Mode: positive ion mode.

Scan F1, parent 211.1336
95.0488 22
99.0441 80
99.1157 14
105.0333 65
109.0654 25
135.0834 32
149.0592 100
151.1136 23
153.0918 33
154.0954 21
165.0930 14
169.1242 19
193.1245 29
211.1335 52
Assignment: Ion formula C12H19O3+; adduct and structure open. Retention time: 2.4 min.

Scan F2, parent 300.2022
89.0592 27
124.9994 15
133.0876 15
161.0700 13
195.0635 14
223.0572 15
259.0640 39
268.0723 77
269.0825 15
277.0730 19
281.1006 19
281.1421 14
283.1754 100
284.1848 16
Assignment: Ion formula C12H30NO7+; adduct and structure open. A better scan would help confirm this. Some main peaks are unassigned, so the spectrum may be mixed. Retention time: 2.2 min.

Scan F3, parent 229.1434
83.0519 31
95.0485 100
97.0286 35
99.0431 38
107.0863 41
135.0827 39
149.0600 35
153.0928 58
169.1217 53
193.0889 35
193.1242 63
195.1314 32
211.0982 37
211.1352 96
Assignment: Tentative composition C12H21O4+. Some main peaks are unassigned, so the spectrum may be mixed. Retention time: 2.4 min.

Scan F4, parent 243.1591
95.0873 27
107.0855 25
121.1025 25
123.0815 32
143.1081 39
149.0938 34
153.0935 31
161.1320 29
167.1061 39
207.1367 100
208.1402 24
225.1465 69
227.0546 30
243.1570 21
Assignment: Tentative composition C13H23O4+. Retention time: 2.6 min.

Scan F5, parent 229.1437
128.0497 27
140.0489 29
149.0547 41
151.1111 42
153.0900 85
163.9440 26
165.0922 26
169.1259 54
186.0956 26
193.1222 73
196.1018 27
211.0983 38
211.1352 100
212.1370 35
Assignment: Tentative composition C12H21O4+. Some main peaks are unassigned, so the spectrum may be mixed. Retention time: 2.3 min.

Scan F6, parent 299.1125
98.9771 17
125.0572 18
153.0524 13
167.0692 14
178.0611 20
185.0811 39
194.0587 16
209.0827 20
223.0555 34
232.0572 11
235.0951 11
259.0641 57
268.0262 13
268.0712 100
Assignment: Neutral losses: CH5N to 268.0712, CH2O2 + H2O to 235.0951, C5H8O4 to 167.0692, C6H10O4 to 153.0524. No formula scored well. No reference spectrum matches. Retention time: 2.4 min.

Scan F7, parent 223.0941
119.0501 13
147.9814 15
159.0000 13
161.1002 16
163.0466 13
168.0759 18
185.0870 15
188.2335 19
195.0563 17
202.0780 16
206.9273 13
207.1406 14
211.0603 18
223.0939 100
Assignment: Tentative composition C10H16NaO4+. This ion alone may not settle the call. Some main peaks are unassigned, so the spectrum may be mixed. Retention time: 2.3 min.

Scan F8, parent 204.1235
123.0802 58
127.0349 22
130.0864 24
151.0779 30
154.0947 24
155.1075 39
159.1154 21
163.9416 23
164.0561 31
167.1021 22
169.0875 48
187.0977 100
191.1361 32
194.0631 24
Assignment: Ion formula C9H18NO4+; adduct and structure open. Some main peaks are unassigned, so the spectrum may be mixed. Retention time: 2.3 min.

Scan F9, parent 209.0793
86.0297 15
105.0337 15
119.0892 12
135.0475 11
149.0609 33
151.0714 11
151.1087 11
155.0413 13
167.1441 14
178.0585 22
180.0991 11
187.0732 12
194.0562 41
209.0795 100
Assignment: Tentative composition C9H14NaO4+. A better scan would help confirm this. Retention time: 2.4 min.

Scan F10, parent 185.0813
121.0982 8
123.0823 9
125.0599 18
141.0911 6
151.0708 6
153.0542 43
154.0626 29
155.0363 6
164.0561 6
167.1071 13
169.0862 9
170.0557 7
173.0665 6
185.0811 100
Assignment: C9H13O4+; most likely C9H12O4 as [M+H]+. No structure assigned. Retention time: 2.3 min.

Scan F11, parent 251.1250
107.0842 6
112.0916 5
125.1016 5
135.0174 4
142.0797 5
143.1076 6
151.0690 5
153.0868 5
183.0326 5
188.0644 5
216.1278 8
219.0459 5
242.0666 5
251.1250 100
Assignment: Tentative composition C12H20NaO4+. This ion alone may not settle the call. Retention time: 2.3 min.

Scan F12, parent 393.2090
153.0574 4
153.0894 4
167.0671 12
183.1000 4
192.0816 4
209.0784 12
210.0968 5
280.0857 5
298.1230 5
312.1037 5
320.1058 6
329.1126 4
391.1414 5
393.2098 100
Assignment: Tentative composition C16H34NaO9+. This ion alone may not settle the call. Retention time: 2.5 min.

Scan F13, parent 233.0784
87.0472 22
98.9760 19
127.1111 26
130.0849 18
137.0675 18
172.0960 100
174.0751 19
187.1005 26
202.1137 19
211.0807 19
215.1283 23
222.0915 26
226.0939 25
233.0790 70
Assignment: Tentative composition C11H14NaO4+. This ion alone may not settle the call. Some main peaks are unassigned, so the spectrum may be mixed. Retention time: 2.6 min.

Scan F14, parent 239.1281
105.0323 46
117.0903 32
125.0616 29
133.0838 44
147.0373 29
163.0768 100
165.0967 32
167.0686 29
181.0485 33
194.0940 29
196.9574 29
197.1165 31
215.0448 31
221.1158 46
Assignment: Neutral losses: H2O to 221.1158, C2H2O to 197.1165. No formula scored well. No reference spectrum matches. Retention time: 2.3 min.

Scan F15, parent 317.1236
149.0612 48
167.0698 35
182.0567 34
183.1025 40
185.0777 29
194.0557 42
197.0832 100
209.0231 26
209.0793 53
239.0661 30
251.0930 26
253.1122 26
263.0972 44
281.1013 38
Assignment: Tentative composition C14H21O8+. Some main peaks are unassigned, so the spectrum may be mixed. Retention time: 2.1 min.

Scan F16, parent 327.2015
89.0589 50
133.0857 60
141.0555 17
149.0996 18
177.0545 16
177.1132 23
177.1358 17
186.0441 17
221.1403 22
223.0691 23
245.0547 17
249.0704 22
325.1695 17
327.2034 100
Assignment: Tentatively heptaethylene glycol, OCCOCCOCCOCCOCCOCCOCCO (C14H30O8, [M+H]+). Some main peaks are unassigned, so the spectrum may be mixed. Retention time: 2.4 min.

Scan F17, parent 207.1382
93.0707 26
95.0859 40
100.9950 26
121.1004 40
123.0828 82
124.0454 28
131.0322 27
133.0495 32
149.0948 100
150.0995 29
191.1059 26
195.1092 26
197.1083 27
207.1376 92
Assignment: Ion formula C13H19O2+; adduct and structure open. Some main peaks are unassigned, so the spectrum may be mixed. Retention time: 2.6 min.

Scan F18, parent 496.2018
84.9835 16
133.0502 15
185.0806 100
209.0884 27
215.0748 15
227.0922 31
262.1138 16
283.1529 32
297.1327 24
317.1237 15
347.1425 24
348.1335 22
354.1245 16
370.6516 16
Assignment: Tentative composition C20H34NO13+. A better scan would help confirm this. (p = 0.79). Retention time: 2.2 min.
Assigned peaks: m/z 317.1237 C14H21O8+ | m/z 297.1327 C15H21O6+ | m/z 283.1529 C15H23O5+ | m/z 227.0922 C11H15O5+ | m/z 215.0748 C6H15O8+ | m/z 185.0806 C9H13O4+ | m/z 133.0502 C5H9O4+

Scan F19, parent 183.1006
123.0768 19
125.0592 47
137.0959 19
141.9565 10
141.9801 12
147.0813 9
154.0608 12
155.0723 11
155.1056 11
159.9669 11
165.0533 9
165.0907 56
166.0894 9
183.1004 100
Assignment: Ion formula C10H15O3+; adduct and structure open. A better scan would help confirm this. Retention time: 2.2 min.

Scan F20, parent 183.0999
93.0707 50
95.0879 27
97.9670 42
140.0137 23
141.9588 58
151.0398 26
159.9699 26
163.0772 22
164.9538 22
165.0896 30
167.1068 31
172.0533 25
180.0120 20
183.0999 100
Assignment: Neutral losses: H2O to 165.0896. No formula scored well. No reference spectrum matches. Retention time: 2.5 min.

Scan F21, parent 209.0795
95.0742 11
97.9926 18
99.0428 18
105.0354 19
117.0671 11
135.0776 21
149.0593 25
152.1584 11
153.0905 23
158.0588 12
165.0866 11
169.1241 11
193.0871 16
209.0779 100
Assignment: Tentative composition C9H14NaO4+. A better scan would help confirm this. Retention time: 2.4 min.

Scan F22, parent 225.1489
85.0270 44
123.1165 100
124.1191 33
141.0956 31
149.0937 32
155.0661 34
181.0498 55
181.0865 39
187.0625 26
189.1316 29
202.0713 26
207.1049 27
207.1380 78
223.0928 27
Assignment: Ion formula C13H21O3+; adduct and structure open. Some main peaks are unassigned, so the spectrum may be mixed. Retention time: 2.4 min.

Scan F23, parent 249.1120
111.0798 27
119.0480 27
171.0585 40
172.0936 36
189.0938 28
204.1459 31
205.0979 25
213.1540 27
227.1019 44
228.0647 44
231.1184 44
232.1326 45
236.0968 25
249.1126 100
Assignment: Tentative composition C14H17O4+. A better scan would help confirm this. Some main peaks are unassigned, so the spectrum may be mixed. Retention time: 2.6 min.

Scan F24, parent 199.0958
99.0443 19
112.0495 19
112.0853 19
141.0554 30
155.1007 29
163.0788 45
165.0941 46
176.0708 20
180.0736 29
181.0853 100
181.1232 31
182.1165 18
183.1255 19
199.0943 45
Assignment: Tentative composition C10H15O4+. A better scan would help confirm this. Some main peaks are unassigned, so the spectrum may be mixed. Retention time: 2.2 min.

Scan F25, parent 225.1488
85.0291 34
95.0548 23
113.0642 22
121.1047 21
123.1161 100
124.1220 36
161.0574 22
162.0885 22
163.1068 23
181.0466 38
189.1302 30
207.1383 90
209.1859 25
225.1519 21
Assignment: Ion formula C13H21O3+; adduct and structure open. Some main peaks are unassigned, so the spectrum may be mixed. Retention time: 2.4 min.

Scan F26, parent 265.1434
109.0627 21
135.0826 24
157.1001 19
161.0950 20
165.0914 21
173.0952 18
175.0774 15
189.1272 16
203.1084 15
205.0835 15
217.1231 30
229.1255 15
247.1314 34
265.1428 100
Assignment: Ion formula C15H21O4+; adduct and structure open. Retention time: 2.1 min.

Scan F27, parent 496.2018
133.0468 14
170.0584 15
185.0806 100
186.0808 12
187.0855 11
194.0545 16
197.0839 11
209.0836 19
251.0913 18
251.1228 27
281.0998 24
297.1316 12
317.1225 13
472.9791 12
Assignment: Tentatively Kelampayoside A, COc1cc(OC2OC(COC3OCC(O)(CO)C3O)C(O)C(O)C2O)cc(OC)c1OC or a related isomer (C20H30O13, [M+NH4]+). (p = 0.57). Retention time: 2.3 min.
Structure candidates for C20H30O13 [M+NH4]+, most likely first: COc1cc(OC2OC(COC3OCC(O)C(O)C3O)C(O)C(O)C2O)cc(OC)c1OC, p=14% | Kelampayoside A, COc1cc(OC2OC(COC3OCC(O)(CO)C3O)C(O)C(O)C2O)cc(OC)c1OC, p=3% | not listed, p=83%
Assigned peaks: m/z 317.1225 C14H21O8+ | m/z 297.1316 C15H21O6+ | m/z 251.0913 C13H15O5+ | m/z 185.0806 C9H13O4+

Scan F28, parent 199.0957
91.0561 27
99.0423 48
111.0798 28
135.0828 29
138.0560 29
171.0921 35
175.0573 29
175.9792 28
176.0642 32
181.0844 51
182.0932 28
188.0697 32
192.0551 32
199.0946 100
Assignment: Tentative composition C10H15O4+. A better scan would help confirm this. Some main peaks are unassigned, so the spectrum may be mixed. Retention time: 2.2 min.

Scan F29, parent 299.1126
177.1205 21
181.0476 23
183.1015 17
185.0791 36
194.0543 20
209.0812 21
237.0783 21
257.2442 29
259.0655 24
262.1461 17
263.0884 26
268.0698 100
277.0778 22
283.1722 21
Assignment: Neutral losses: CH5N to 268.0698. No formula scored well. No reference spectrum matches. Retention time: 2.3 min.

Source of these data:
Sample origin: Homo sapiens
Mass spectrometer: maXis (Bruker Daltonics maXis series)
Preparation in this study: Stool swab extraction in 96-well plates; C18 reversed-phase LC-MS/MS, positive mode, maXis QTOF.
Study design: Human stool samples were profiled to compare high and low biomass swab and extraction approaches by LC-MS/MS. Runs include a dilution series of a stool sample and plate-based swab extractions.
Sample: material: human stool
Title: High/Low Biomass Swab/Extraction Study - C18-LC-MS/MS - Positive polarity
